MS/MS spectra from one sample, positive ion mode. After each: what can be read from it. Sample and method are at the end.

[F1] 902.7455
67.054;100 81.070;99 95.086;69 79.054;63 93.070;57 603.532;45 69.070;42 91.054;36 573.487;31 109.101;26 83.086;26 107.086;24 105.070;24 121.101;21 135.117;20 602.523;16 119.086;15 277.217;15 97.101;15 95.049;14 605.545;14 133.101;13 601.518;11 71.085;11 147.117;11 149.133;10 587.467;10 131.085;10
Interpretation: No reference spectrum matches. Formula: undetermined. Small ions: 149.133 C11H17+, 147.117 C11H15+, 135.117 C10H15+, 133.101 C10H13+, 131.085 C10H11+, 121.101 C9H13+, 119.086 C9H11+, 109.101 C8H13+, 107.086 C8H11+, 105.070 C8H9+, 97.101 C7H13+, 95.086 C7H11+, 95.049 C6H7O+, 93.070 C7H9+, 91.054 C7H7+, 83.086 C6H11+, 81.070 C6H9+, 79.054 C6H7+, 71.085 C5H11+, 69.070 C5H9+, 67.054 C5H7+. Elutes at 5.0 min.

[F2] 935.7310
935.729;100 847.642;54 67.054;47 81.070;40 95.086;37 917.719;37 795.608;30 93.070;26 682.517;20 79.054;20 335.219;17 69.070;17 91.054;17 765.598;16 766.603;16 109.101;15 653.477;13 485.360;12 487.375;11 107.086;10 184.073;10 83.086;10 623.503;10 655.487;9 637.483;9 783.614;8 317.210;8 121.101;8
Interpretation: Tentative composition C57H100NaO8+. Elutes at 5.2 min.
Peak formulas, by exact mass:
67.054: C5H7+
69.070: C5H9+
79.054: C6H7+
81.070: C6H9+
83.086: C6H11+
91.054: C7H7+
93.070: C7H9+
95.086: C7H11+
107.086: C8H11+
109.101: C8H13+
121.101: C9H13+
184.073: C9H12O4+•
317.210: C18H30NaO3+
335.219: C18H32NaO4+
485.360: C29H50NaO4+
487.375: C29H52NaO4+
765.598: C47H82NaO6+
795.608: C48H84NaO7+
847.642: C52H88NaO7+ loss of C5H12O
917.719: C57H98NaO7+ loss of H2O
935.729: C57H100NaO8+ precursor

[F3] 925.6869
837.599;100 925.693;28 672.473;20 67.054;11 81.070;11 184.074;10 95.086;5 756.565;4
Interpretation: Tentative composition C55H98KO8+. Elutes at 5.2 min.
Peak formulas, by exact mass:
67.054: C5H7+
81.070: C6H9+
95.086: C7H11+
184.074: C9H12O4+•
672.473: C39H69KO6+•
837.599: C50H86KO7+ loss of C5H12O
925.693: C55H98KO8+ precursor

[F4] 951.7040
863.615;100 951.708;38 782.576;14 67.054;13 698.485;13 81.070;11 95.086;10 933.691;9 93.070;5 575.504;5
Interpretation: Tentative composition C57H100KO8+. Elutes at 5.3 min.
Peak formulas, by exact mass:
67.054: C5H7+
81.070: C6H9+
93.070: C7H9+
95.086: C7H11+
575.504: C37H67O4+
863.615: C52H88KO7+ loss of C5H12O
933.691: C57H98KO7+ loss of H2O
951.708: C57H100KO8+ precursor

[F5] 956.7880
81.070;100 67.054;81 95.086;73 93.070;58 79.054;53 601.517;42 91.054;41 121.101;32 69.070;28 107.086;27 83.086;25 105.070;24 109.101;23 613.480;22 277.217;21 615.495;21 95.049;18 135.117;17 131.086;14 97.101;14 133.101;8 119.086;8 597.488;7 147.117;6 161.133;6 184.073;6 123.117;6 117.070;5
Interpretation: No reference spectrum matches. Formula: undetermined. Small ions: 161.133 C12H17+, 147.117 C11H15+, 135.117 C10H15+, 133.101 C10H13+, 131.086 C10H11+, 123.117 C9H15+, 121.101 C9H13+, 119.086 C9H11+, 117.070 C9H9+, 109.101 C8H13+, 107.086 C8H11+, 105.070 C8H9+, 97.101 C7H13+, 95.086 C7H11+, 95.049 C6H7O+, 93.070 C7H9+, 91.054 C7H7+, 83.086 C6H11+, 81.070 C6H9+, 79.054 C6H7+, 69.070 C5H9+, 67.054 C5H7+. Elutes at 5.3 min.

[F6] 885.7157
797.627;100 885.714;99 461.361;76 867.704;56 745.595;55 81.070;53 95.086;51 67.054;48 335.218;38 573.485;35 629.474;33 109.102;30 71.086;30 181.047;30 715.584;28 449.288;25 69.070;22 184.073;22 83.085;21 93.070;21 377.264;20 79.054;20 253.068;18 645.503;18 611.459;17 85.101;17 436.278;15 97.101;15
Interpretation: Tentative composition C55H97O8+. Elutes at 5.4 min.
Peak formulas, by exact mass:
67.054: C5H7+
69.070: C5H9+
71.086: C5H11+
79.054: C6H7+
81.070: C6H9+
83.085: C6H11+
85.101: C6H13+
93.070: C7H9+
95.086: C7H11+
97.101: C7H13+
109.102: C8H13+
184.073: C9H12O4+•
461.361: C29H49O4+
745.595: C46H81O7+
797.627: C50H85O7+ loss of C5H12O
885.714: C55H97O8+ precursor

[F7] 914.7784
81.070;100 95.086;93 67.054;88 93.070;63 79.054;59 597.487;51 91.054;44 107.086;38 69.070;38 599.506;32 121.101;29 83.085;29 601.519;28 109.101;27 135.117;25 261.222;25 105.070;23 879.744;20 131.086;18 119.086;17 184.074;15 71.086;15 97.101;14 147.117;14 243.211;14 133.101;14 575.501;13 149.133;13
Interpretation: Tentative composition C57H104NO7+. Elutes at 5.5 min.
Peak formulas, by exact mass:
67.054: C5H7+
69.070: C5H9+
71.086: C5H11+
79.054: C6H7+
81.070: C6H9+
83.085: C6H11+
91.054: C7H7+
93.070: C7H9+
95.086: C7H11+
97.101: C7H13+
105.070: C8H9+
107.086: C8H11+
109.101: C8H13+
119.086: C9H11+
121.101: C9H13+
131.086: C10H11+
133.101: C10H13+
135.117: C10H15+
147.117: C11H15+
149.133: C11H17+
184.074: C9H12O4+•
243.211: C18H27+
261.222: C18H29O+
597.487: C39H65O4+
601.519: C39H69O4+
879.744: C57H99O6+ loss of H2O + NH3

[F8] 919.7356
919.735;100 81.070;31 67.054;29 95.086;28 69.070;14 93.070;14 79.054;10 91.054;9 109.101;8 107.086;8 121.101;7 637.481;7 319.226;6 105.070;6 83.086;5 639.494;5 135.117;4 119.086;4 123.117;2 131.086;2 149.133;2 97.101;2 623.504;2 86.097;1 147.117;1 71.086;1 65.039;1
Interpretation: Tentative composition C57H100NaO7+. Elutes at 5.5 min.
Peak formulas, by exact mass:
65.039: C5H5+
67.054: C5H7+
69.070: C5H9+
71.086: C5H11+
79.054: C6H7+
81.070: C6H9+
83.086: C6H11+
91.054: C7H7+
93.070: C7H9+
95.086: C7H11+
97.101: C7H13+
105.070: C8H9+
107.086: C8H11+
109.101: C8H13+
119.086: C9H11+
121.101: C9H13+
123.117: C9H15+
131.086: C10H11+
135.117: C10H15+
147.117: C11H15+
149.133: C11H17+
623.504: C41H67O4+
639.494: C39H68NaO5+
919.735: C57H100NaO7+ precursor

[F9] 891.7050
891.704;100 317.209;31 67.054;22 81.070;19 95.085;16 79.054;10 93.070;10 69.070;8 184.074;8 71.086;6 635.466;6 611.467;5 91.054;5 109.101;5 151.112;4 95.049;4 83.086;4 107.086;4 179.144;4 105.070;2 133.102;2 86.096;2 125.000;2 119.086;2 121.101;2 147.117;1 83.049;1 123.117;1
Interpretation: Tentative composition C55H96NaO7+. Elutes at 5.5 min.
Peak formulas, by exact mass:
67.054: C5H7+
69.070: C5H9+
71.086: C5H11+
79.054: C6H7+
81.070: C6H9+
83.049: C5H7O+
83.086: C6H11+
91.054: C7H7+
93.070: C7H9+
95.049: C6H7O+
95.085: C7H11+
105.070: C8H9+
107.086: C8H11+
109.101: C8H13+
119.086: C9H11+
121.101: C9H13+
123.117: C9H15+
133.102: C10H13+
147.117: C11H15+
151.112: C10H15O+
179.144: C12H19O+
184.074: C9H12O4+•
317.209: C18H30NaO3+
635.466: C39H64NaO5+
891.704: C55H96NaO7+ precursor

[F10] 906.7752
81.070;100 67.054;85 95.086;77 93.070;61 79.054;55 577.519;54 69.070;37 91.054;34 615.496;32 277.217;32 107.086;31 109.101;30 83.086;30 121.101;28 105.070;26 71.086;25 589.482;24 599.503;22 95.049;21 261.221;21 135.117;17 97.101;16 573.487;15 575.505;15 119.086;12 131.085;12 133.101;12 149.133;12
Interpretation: Tentative composition C55H104NO8+. Elutes at 5.5 min.
Peak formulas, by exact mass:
67.054: C5H7+
69.070: C5H9+
71.086: C5H11+
79.054: C6H7+
81.070: C6H9+
83.086: C6H11+
91.054: C7H7+
93.070: C7H9+
95.049: C6H7O+
95.086: C7H11+
97.101: C7H13+
105.070: C8H9+
107.086: C8H11+
109.101: C8H13+
119.086: C9H11+
121.101: C9H13+
131.085: C10H11+
133.101: C10H13+
135.117: C10H15+
149.133: C11H17+
261.221: C18H29O+
277.217: C18H29O2+
573.487: C37H65O4+
575.505: C37H67O4+
577.519: C37H69O4+
589.482: C37H65O5+

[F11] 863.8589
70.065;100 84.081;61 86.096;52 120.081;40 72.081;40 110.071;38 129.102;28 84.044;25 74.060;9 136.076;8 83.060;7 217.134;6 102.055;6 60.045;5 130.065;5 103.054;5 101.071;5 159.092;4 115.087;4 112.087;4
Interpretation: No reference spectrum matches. Formula: undetermined. Small ions: 136.076 C8H10NO+, 130.065 C9H8N+, 129.102 C6H13N2O+, 120.081 C8H10N+, 110.071 C5H8N3+, 102.055 C4H8NO2+, 86.096 C5H12N+, 84.081 C5H10N+, 84.044 C4H6NO+, 83.060 C4H7N2+, 74.060 C3H8NO+, 72.081 C4H10N+, 70.065 C4H8N+, 60.045 C2H6NO+. Elutes at 6.0 min.

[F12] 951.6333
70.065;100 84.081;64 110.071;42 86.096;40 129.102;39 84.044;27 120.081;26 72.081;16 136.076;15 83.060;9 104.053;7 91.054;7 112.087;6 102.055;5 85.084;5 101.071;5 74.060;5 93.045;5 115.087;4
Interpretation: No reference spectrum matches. Formula: undetermined. Small ions: 136.076 C8H10NO+, 129.102 C6H13N2O+, 120.081 C8H10N+, 112.087 C5H10N3+, 110.071 C5H8N3+, 102.055 C4H8NO2+, 101.071 C4H9N2O+, 91.054 C7H7+, 86.096 C5H12N+, 84.081 C5H10N+, 84.044 C4H6NO+, 83.060 C4H7N2+, 72.081 C4H10N+, 70.065 C4H8N+. Elutes at 6.1 min.

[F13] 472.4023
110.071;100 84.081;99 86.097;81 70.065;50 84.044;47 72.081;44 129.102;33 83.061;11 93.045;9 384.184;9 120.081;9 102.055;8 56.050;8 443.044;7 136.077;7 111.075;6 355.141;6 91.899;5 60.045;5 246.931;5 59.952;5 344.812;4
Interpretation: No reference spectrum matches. Formula: undetermined. Small ions: 129.102 C6H13N2O+, 120.081 C8H10N+, 110.071 C5H8N3+, 102.055 C4H8NO2+, 93.045 C5H5N2+, 86.097 C5H12N+, 84.081 C5H10N+, 84.044 C4H6NO+, 83.061 C4H7N2+, 72.081 C4H10N+, 70.065 C4H8N+, 56.050 C3H6N+. Elutes at 6.2 min.

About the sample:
Sample origin: Mus musculus
Mass spectrometer: Q Exactive
Study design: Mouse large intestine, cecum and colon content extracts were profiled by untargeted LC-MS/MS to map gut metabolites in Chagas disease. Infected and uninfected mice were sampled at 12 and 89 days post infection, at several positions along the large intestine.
Sample: treatment: uninfected control; setting: 2.5 cm from anus; material: large intestine tissue; time: 89 days post infection; health: healthy; method: reverse phase C8, positive ESI, Q Exactive Plus, ddMS2
Study: Mice GIMap Large-Intestine Positive
MassIVE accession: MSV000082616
